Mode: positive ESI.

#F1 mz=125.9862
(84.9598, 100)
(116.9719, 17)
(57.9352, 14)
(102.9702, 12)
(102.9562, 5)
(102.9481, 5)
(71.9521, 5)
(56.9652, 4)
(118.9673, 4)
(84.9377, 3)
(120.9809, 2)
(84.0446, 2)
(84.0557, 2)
Likely inorganic or metal-containing ion. It comes off at 7.1 min.

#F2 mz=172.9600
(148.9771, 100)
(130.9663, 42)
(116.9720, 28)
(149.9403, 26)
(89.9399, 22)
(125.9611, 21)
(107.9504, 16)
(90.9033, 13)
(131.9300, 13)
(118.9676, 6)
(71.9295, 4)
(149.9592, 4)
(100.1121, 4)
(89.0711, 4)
Likely inorganic or metal-containing ion. It comes off at 7.4 min.

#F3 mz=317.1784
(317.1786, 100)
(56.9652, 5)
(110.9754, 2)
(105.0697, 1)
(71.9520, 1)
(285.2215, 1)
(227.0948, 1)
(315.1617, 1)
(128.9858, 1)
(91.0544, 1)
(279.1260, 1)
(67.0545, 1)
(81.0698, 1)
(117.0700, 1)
By mass alone: 117.0700 C9H9+, 105.0697 C8H9+, 91.0544 C7H7+, 81.0698 C6H9+, 67.0545 C5H7+. No formula scored well. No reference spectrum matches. It comes off at 7.5 min.

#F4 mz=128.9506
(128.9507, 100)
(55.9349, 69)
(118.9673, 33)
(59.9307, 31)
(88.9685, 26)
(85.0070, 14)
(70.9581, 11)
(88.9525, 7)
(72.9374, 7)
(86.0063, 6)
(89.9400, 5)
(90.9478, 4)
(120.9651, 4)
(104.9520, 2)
Likely inorganic or metal-containing ion. It comes off at 7.3 min.

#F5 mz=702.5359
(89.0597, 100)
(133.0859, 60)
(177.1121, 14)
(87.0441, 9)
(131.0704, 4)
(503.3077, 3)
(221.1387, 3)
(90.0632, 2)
Best ion formula, uncertain: C35H76NO12+. It comes off at 7.3 min.
Possible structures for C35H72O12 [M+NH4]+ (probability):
CCCCCCCCCCCCCOCCOCCOCCOCCOCCOCCOCCOCCOCCOCCOCCO, p=0.41
none of these, p=0.59
Assigned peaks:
87.0441 C4H7O2+
89.0597 C4H9O2+
131.0704 C6H11O3+
133.0859 C6H13O3+
177.1121 C8H17O4+

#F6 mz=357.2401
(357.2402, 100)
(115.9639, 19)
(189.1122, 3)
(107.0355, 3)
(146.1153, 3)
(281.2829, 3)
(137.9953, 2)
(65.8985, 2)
Composition C21H34NaO3+; not identified further. Another ion of the same compound would help confirm this. It comes off at 7.4 min.

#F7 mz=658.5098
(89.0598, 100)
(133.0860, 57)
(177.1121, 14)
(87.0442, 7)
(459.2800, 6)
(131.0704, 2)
Ion C33H72NO11+, likely [M+NH4]+ of C33H68O11; structure open. Likely class: Organooxygen compounds. It comes off at 7.3 min.
Possible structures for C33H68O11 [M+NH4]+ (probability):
C13-Alcohol-10-ethoxylate, CCCCCCCCCCCCCOCCOCCOCCOCCOCCOCCOCCOCCOCCOCCO, p=0.23
CCCCCCCCCCCC(C)OCCOCCOCCOCCOCCOCCOCCOCCOCCOCCO, p=0.20
CC(C)CCCCCCCCCCOCCOCCOCCOCCOCCOCCOCCOCCOCCOCCO, p=0.05
none of these, p=0.52
Assigned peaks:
87.0442 C4H7O2+
89.0598 C4H9O2+
133.0860 C6H13O3+
177.1121 C8H17O4+
459.2800 C20H43O11+ loss of C13H29N

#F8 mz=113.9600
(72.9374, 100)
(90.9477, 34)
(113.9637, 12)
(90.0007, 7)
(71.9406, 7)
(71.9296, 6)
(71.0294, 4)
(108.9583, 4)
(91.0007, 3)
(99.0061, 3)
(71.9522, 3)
Likely inorganic or metal-containing ion. It comes off at 7.1 min.

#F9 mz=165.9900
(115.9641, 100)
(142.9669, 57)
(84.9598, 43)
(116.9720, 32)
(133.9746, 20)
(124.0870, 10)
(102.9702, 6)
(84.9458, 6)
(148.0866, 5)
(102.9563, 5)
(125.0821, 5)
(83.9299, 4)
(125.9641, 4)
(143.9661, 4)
Likely inorganic or metal-containing ion. It comes off at 7.1 min.

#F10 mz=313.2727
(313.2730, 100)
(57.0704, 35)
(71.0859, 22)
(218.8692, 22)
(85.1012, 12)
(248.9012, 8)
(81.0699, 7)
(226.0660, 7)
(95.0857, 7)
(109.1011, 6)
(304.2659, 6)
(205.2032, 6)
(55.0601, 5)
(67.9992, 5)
Best ion formula, uncertain: C19H37O3+. It comes off at 7.1 min.
Assigned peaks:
57.0704 C4H9+
71.0859 C5H11+
81.0699 C6H9+
85.1012 C6H13+
95.0857 C7H11+
109.1011 C8H13+
313.2730 precursor

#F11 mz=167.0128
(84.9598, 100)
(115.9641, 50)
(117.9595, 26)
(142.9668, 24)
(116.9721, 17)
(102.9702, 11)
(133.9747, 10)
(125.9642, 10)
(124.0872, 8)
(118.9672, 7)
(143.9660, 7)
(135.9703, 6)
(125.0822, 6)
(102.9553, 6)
Likely inorganic or metal-containing ion. It comes off at 7.1 min.

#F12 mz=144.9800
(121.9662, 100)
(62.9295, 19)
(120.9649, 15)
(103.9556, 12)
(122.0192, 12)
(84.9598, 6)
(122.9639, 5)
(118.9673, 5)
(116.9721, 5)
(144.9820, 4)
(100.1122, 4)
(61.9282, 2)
Likely inorganic or metal-containing ion. It comes off at 7.2 min.

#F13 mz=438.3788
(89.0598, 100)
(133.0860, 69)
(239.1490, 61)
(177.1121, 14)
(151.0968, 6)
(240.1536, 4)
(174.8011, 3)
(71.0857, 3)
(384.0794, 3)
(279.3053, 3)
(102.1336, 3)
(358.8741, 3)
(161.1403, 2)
Ion C23H52NO6+, likely [M+NH4]+ of C23H48O6; structure open. Likely class: Organooxygen compounds. It comes off at 7.4 min.
Possible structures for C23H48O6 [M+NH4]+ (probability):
2-[2-[2-[2-(2-tridecoxyethoxy)ethoxy]ethoxy]ethoxy]ethanol, CCCCCCCCCCCCCOCCOCCOCCOCCOCCO, p=0.13
CCCCCCCCCCCC(C)OCCOCCOCCOCCOCCO (in silico), p=0.08
CCCCCCCC(CCCCC)OCCOCCOCCOCCOCCO, p=0.03
none of these, p=0.76
Assigned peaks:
151.0968 C6H15O4+
239.1490 C10H23O6+ loss of C13H29N

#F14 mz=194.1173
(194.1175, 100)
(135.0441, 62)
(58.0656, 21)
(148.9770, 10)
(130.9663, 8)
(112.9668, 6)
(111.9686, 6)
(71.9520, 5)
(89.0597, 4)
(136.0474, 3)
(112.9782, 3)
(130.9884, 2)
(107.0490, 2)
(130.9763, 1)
Composition C11H16NO2+; not identified further. A better scan would help confirm this. It comes off at 7.4 min.
Possible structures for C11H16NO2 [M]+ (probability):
(4-carboxyphenyl)methyl-trimethylazanium, C[N+](C)(C)Cc1ccc(C(=O)O)cc1, p=0.47
none of these, p=0.53
Assigned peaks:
58.0656 C3H8N+ loss of C8H8O2
135.0441 C8H7O2+ loss of C3H9N
194.1175 precursor

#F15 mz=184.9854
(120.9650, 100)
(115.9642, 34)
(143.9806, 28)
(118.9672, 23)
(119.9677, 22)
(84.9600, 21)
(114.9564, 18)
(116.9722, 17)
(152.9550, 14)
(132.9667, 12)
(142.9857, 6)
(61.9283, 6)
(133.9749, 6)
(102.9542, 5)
Likely inorganic or metal-containing ion. It comes off at 7.3 min.

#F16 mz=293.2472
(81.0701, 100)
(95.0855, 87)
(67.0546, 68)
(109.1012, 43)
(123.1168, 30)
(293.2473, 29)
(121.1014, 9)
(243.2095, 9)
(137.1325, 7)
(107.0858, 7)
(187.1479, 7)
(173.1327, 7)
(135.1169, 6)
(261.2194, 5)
Likely the lipid FA 18:3 methyl ester (C19H32O2, [M+H]+). It comes off at 7.0 min.
Assigned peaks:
67.0546 C5H7+
81.0701 C6H9+
95.0855 C7H11+ loss of C12H22O2
107.0858 C8H11+ loss of C11H22O2
109.1012 C8H13+ loss of C11H20O2
121.1014 C9H13+ loss of C10H20O2
123.1168 C9H15+ loss of C10H18O2
135.1169 C10H15+ loss of C9H18O2
137.1325 C10H17+ loss of C9H16O2
293.2473 precursor

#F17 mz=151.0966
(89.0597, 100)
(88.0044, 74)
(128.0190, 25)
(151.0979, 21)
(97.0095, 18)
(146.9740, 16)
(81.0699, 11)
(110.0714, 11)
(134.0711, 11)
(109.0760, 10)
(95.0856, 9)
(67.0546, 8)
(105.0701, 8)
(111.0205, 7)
Tentatively Triethylene glycol, OCCOCCOCCO (C6H14O4, [M+H]+). It comes off at 7.0 min.

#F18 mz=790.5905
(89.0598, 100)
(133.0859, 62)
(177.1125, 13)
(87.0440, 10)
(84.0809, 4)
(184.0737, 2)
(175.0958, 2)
Best ion formula, uncertain: C39H84NO14+. It comes off at 7.2 min.
Possible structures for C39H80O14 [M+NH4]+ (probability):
CCCCCCCCCCCCCOCCOCCOCCOCCOCCOCCOCCOCCOCCOCCOCCOCCOCCO, p=0.47
none of these, p=0.53
Assigned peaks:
87.0440 C4H7O2+
89.0598 C4H9O2+
133.0859 C6H13O3+
177.1125 C8H17O4+

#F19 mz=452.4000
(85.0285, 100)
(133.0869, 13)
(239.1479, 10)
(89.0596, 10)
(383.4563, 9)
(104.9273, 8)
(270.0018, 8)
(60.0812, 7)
By mass alone: 89.0596 C4H9O2+, 85.0285 C4H5O2+, 60.0812 C3H10N+. Possible markers: 85.0285 (the acylcarnitine marker). No formula scored well. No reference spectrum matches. It comes off at 7.0 min.

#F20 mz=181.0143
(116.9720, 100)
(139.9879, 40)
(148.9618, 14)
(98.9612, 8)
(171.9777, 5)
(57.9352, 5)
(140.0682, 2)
Likely inorganic or metal-containing ion. It comes off at 7.4 min.

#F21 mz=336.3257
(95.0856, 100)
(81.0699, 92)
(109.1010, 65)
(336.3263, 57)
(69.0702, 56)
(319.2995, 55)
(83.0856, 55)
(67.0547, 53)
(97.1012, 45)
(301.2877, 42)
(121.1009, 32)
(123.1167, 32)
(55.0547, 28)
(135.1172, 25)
A weak lead: FA 22:2 amide, C22H41NO, [M+H]+. It comes off at 7.3 min.
Assigned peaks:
55.0547 C4H7+
67.0547 C5H7+
69.0702 C5H9+
81.0699 C6H9+
83.0856 C6H11+
95.0856 C7H11+
97.1012 C7H13+
109.1010 C8H13+
121.1009 C9H13+
123.1167 C9H15+
135.1172 C10H15+
319.2995 C22H39O+ loss of NH3
336.3263 precursor

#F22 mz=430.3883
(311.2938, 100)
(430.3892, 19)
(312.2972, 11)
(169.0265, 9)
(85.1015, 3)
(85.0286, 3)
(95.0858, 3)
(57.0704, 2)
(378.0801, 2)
Best ion formula, uncertain: C25H52NO4+. It comes off at 7.3 min.
Possible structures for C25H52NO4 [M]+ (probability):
bis(2-hydroxyethyl)-methyl-(2-octadecanoyloxyethyl)azanium, CCCCCCCCCCCCCCCCCC(=O)OCC[N+](C)(CCO)CCO, p=0.45
none of these, p=0.55
Assigned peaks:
311.2938 C20H39O2+ loss of C5H13NO2
430.3892 precursor

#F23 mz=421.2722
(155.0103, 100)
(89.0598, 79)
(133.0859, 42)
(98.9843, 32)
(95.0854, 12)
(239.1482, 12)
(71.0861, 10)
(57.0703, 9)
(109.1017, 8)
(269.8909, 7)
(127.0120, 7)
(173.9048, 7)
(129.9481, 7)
By mass alone: 133.0859 C6H13O3+, 109.1017 C8H13+, 95.0854 C7H11+, 89.0598 C4H9O2+, 71.0861 C5H11+, 57.0703 C4H9+. Possible markers: 133.0859 (polyethylene glycol unit), 89.0598 (polyethylene glycol unit). Formula candidates: C21H42O6P+ (82% of fragment height). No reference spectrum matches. It comes off at 7.4 min.

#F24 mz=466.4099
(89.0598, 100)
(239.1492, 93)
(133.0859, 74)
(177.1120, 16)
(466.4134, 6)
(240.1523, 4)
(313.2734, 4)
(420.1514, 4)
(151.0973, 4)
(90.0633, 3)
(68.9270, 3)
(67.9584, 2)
Ion C25H56NO6+, likely [M+NH4]+ of C25H52O6; structure open. It comes off at 7.4 min.
Possible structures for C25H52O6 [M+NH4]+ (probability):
CCCCCCCCCCCCCCCOCCOCCOCCOCCOCCO, p=0.29
CCCCCCCCCCCCCC(C)OCCOCCOCCOCCOCCO (in silico), p=0.06
none of these, p=0.65
Assigned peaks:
239.1492 C10H23O6+
466.4134 precursor

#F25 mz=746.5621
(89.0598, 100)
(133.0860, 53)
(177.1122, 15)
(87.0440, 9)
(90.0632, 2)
Ion C37H80NO13+, likely [M+NH4]+ of C37H76O13; structure open. Likely class: Organooxygen compounds. It comes off at 7.3 min.
Possible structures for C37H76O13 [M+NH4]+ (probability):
CCCCCCCCCCCCCOCCOCCOCCOCCOCCOCCOCCOCCOCCOCCOCCOCCO, p=0.46
CC(C)CCCCCCCCCCOCCOCCOCCOCCOCCOCCOCCOCCOCCOCCOCCOCCO, p=0.04
none of these, p=0.50
Assigned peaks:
87.0440 C4H7O2+
89.0598 C4H9O2+
133.0860 C6H13O3+
177.1122 C8H17O4+

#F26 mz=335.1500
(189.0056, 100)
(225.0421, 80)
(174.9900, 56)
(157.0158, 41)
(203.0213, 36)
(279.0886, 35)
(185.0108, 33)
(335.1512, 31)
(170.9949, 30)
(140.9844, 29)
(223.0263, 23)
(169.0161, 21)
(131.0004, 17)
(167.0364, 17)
Reads as nickel adduct ion (NiC16H27N3O+). It comes off at 7.4 min.

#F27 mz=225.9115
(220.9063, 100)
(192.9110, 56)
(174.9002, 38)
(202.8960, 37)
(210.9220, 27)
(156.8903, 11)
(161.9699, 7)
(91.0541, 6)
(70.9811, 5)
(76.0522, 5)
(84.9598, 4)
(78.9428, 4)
Likely inorganic or metal-containing ion. It comes off at 7.1 min.

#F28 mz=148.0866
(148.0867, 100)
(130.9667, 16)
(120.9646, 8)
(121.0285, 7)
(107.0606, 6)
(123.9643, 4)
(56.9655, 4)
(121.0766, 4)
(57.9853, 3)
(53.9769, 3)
Composition C8H10N3+; not identified further. A better scan would help confirm this. It comes off at 7.1 min.

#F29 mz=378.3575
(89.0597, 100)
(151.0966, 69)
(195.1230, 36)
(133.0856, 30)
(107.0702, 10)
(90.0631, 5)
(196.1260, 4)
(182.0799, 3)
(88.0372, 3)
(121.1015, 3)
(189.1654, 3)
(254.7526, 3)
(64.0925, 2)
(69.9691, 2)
Best ion formula, uncertain: C21H48NO4+. It comes off at 7.4 min.
Possible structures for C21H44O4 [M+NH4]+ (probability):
2-[2-(2-pentadecoxyethoxy)ethoxy]ethanol, CCCCCCCCCCCCCCCOCCOCCOCCO, p=0.47
none of these, p=0.53
Assigned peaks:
107.0702 C4H11O3+
151.0966 C6H15O4+

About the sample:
Organism or sample type: Mus musculus
Mass spectrometer: Q Exactive
Study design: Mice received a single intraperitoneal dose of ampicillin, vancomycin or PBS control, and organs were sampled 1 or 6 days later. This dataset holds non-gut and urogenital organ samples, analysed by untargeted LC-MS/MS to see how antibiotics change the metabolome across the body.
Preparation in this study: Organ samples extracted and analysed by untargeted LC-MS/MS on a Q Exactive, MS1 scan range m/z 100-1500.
Sex: female
Material: spleen
Title: ABX 3D Mouse Plates 22-28
